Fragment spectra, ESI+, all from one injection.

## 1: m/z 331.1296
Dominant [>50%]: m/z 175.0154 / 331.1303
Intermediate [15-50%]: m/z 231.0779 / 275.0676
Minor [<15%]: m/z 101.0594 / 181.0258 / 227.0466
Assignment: Best ion formula, uncertain: C15H24O6P+. Estimated probability 0.50. RT = 4.6 min.
Annotated peaks: 101.0594: C5H9O2+; 175.0154: C6H8O4P+; 227.0466: C10H12O4P+; 231.0779: C10H16O4P+; 275.0676: C11H16O6P+ (C4H8 lost); 331.1303: precursor
Chance of each structure for C15H23O6P [M+H]+: CCCCOP(=O)(OCC1(CO)COC1)Oc1ccccc1 (in silico), p=0.15; not listed, p=0.85

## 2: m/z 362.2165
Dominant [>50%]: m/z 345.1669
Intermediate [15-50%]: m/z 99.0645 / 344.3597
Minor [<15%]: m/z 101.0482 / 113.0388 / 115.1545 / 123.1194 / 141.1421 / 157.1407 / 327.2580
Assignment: Composition C17H32NO7+; not identified further. A better scan would help confirm this. RT = 4.7 min

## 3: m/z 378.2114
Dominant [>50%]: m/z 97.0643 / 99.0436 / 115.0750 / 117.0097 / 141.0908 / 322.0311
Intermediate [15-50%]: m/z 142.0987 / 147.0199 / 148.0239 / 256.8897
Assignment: Best ion formula, uncertain: C17H32NO8+. A better scan would help confirm this. Estimated probability 0.80. RT = 4.5 min.
Annotated peaks: 97.0643: C6H9O+; 99.0436: C5H7O2+; 115.0750: C6H11O2+; 141.0908: C8H13O2+; 148.0239: C4H6NO5+

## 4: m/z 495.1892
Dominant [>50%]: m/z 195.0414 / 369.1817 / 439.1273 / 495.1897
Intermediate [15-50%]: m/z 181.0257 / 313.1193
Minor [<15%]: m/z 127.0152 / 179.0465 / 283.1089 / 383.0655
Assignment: Losses from the precursor: C4H8 to 439.1273. Candidate ion formulas, none certain: C21H37O9P2+, score 0.82. If right, neutral C21H36O9P2, [M+H]+. If C21H37O9P2+: fragments: 439.1273 C17H29O9P2+, 383.0655 C13H21O9P2+, 369.1817 C19H30O5P+, 313.1193 C15H22O5P+, 283.1089 C14H20O4P+, 195.0414 C6H12O5P+, 181.0257 C5H10O5P+, 179.0465 C6H12O4P+, 127.0152 C2H8O4P+. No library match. RT = 4.6 min

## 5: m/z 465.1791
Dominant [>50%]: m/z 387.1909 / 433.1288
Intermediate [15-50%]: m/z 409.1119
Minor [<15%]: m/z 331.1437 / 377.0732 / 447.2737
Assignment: Candidate ion formulas, none certain: C21H29N4O6S+, score 0.20. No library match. RT = 4.6 min

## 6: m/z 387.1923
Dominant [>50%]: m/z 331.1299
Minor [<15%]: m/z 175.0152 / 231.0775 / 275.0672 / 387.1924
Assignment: Losses from the precursor: C4H8 to 331.1299. Candidate ion formulas, none certain: C19H32O6P+, score 0.30. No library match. RT = 4.5 min

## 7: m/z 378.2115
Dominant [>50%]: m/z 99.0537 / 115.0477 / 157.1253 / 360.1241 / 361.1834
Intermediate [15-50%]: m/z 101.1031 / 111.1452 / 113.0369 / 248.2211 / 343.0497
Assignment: Best ion formula, uncertain: C17H32NO8+. A better scan would help confirm this. RT = 4.7 min

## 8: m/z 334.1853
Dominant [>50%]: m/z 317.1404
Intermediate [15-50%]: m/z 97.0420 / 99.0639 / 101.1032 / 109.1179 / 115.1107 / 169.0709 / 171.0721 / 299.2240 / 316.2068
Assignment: Composition C15H28NO7+; not identified further. A better scan would help confirm this. Much of the strong signal is not assigned to this ion. RT = 4.5 min

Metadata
MS platform: LTQ Velos ETD
Study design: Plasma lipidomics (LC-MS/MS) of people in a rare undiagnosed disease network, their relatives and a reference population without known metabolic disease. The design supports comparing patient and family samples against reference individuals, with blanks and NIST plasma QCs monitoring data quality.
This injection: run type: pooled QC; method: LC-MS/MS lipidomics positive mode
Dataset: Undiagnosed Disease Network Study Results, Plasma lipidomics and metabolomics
